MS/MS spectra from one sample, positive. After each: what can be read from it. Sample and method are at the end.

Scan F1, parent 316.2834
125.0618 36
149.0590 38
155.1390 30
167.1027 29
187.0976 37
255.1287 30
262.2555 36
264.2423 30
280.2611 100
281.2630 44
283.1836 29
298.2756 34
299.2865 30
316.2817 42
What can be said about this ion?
Tentative composition C18H38NO3+. Much of the strong signal is not assigned to this ion. Retention 4.9 min.

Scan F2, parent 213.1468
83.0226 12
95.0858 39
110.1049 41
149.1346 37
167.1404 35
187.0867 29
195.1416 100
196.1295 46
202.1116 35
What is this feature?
Ion formula C12H21O3+; adduct and structure open. A better scan would help confirm this. Much of the strong signal is not assigned to this ion. Retention 5.1 min.

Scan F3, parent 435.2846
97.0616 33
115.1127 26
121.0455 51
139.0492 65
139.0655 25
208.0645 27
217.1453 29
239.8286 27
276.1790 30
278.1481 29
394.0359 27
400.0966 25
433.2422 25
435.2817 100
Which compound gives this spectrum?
By mass alone: 115.1127 C7H15O+. Retention 5.0 min.

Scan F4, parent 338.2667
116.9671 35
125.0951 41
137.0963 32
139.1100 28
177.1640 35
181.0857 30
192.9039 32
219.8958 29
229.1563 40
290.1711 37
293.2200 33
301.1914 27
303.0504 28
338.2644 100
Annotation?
Tentative composition C18H37NNaO3+. Another ion of the same compound would help confirm this. Much of the strong signal is not assigned to this ion. Retention 5.0 min.

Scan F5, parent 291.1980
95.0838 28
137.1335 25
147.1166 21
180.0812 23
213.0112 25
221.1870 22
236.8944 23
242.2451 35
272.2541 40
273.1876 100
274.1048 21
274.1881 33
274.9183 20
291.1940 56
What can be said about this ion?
Tentative composition C18H27O3+. The call may need more than this one scan. Much of the strong signal is not assigned to this ion. Retention 4.9 min.

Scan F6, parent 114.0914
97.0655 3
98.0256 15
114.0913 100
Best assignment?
Ion formula C6H12NO+; adduct and structure open. A better scan would help confirm this. Retention 4.9 min.

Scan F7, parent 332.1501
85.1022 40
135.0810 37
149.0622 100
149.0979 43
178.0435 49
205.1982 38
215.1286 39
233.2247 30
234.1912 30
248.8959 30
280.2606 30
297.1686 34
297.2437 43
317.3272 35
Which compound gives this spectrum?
Tentative composition C18H22NO5+. A better scan would help confirm this. Much of the strong signal is not assigned to this ion. Retention 5.0 min.

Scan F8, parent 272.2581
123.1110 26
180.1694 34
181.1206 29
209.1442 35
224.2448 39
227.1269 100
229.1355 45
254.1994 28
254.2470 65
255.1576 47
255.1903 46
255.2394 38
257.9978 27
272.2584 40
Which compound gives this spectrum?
Tentative composition C16H34NO2+. Much of the strong signal is not assigned to this ion. Retention 5.1 min.

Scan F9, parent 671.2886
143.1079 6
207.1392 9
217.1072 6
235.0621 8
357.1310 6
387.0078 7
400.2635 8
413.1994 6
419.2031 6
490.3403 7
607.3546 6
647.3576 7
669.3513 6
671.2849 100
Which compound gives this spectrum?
Tentative composition C30H48NaO15+. Another ion of the same compound would help confirm this. Retention 5.0 min.

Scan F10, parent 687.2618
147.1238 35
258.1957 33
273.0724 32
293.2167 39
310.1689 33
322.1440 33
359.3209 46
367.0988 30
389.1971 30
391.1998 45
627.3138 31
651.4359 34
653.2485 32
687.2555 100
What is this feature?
Tentative composition C30H48KO15+. Another ion of the same compound would help confirm this. Retention 5.0 min.

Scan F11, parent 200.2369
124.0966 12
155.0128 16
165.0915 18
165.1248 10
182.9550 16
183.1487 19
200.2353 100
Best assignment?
Tentative composition C13H30N+. Retention 5.0 min.

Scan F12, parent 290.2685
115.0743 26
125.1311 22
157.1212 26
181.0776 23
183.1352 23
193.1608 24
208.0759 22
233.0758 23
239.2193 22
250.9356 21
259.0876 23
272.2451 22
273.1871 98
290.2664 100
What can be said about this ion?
Tentative composition C16H36NO3+. A better scan would help confirm this. Much of the strong signal is not assigned to this ion. Retention 4.9 min.

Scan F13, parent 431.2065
111.0467 8
112.0451 8
123.0779 9
133.0372 8
133.0645 100 (C9H9O+)
134.0676 16
151.0768 12
181.1232 7 (C11H17O2+)
216.9081 7
263.1707 8
297.1349 43 (C15H21O6+)
298.1396 16
298.1769 8
299.1388 7
Best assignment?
Tentative composition C24H31O7+. Estimated probability 0.61. Retention 5.1 min.

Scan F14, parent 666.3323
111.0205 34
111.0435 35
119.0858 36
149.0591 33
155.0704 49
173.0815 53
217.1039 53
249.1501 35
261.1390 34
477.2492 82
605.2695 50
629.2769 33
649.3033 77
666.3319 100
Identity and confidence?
Ion formula C30H52NO15+; adduct and structure open. A better scan would help confirm this. Retention 5.0 min.

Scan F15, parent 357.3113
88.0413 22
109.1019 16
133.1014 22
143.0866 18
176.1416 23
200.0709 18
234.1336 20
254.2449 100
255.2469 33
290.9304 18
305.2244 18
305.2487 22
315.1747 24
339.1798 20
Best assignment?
Tentative composition C20H41N2O3+. Much of the strong signal is not assigned to this ion. Retention 5.1 min.

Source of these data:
Organism: Homo sapiens
MS platform: maXis
Study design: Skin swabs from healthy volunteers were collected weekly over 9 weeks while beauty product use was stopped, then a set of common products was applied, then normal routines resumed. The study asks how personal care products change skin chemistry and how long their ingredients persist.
Sample metadata: time: week 6.5; treatment: common beauty products applied; method: C18 positive ESI, maXis Q-TOF; material: skin swab, Face; clinical group: healthy
Dataset: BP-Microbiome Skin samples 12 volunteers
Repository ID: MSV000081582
